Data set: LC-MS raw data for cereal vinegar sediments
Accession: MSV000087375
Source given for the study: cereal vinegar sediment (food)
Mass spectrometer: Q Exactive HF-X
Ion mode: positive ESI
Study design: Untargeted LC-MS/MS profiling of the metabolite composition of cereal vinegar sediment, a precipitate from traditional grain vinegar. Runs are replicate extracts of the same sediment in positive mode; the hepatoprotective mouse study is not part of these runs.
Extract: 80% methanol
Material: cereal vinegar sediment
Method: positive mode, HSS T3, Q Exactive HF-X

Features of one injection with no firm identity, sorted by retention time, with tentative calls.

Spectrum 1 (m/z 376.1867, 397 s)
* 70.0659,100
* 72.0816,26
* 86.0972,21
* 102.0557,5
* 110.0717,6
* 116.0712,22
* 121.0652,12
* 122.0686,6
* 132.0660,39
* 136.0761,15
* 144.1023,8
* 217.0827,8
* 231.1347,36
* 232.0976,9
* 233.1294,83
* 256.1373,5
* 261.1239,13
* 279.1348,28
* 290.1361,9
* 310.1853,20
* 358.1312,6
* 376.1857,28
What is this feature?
[M+H]+ of C19H25N3O5; a weak lead is Pro-Tyr-Pro, O=C(NC(Cc1ccc(O)cc1)C(=O)N1CCCC1C(=O)O)C1CCCN1 or something close to it.
Peak formulas, by exact mass: 376.1857 = precursor; 279.1348 = C14H19N2O4+; 261.1239 = C14H17N2O3+; 233.1294 = C13H17N2O2+; 232.0976 = C13H14NO3+; 231.1347 = C10H19N2O4+; 217.0827 = C8H13N2O5+; 144.1023 = C7H14NO2+; 136.0761 = C8H10NO+; 132.0660 = C5H10NO3+; 121.0652 = C8H9O+; 116.0712 = C5H10NO2+; 110.0717 = C5H8N3+; 102.0557 = C4H8NO2+; 86.0972 = C5H12N+; 72.0816 = C4H10N+; 70.0659 = C4H8N+
Structure candidates for C19H25N3O5 [M+H]+, most likely first: Pro-Tyr-Pro, O=C(NC(Cc1ccc(O)cc1)C(=O)N1CCCC1C(=O)O)C1CCCN1 (0.17); something else (0.83)

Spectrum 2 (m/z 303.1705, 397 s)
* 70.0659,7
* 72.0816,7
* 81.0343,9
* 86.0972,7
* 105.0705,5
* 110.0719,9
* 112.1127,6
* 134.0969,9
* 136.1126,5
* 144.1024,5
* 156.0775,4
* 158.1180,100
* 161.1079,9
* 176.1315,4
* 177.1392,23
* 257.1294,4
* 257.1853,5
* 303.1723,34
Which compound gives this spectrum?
Ion formula probably C17H23N2O3+.
Peak formulas, by exact mass: 303.1723 = precursor; 257.1294 = C15H17N2O2+; 177.1392 = C11H17N2+; 161.1079 = C10H13N2+; 158.1180 = C8H16NO2+; 144.1024 = C7H14NO2+; 136.1126 = C9H14N+; 134.0969 = C9H12N+; 112.1127 = C7H14N+; 105.0705 = C8H9+; 86.0972 = C5H12N+; 81.0343 = C5H5O+; 72.0816 = C4H10N+; 70.0659 = C4H8N+

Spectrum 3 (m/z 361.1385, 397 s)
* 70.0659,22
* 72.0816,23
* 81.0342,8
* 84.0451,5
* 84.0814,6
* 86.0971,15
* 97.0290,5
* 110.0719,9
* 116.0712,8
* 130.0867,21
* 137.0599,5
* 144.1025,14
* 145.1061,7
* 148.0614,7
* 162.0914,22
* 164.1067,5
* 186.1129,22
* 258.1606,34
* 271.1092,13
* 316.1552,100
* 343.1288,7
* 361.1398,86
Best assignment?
Ion formula probably C18H21N2O6+. Another ion of the same compound would help confirm this.
Peak formulas, by exact mass: 361.1398 = precursor; 271.1092 = C15H15N2O3+; 186.1129 = C9H16NO3+; 162.0914 = C10H12NO+; 148.0614 = C5H10NO4+; 144.1025 = C7H14NO2+; 137.0599 = C8H9O2+; 130.0867 = C6H12NO2+; 116.0712 = C5H10NO2+; 97.0290 = C5H5O2+; 86.0971 = C5H12N+; 84.0814 = C5H10N+; 84.0451 = C4H6NO+; 81.0342 = C5H5O+; 72.0816 = C4H10N+; 70.0659 = C4H8N+
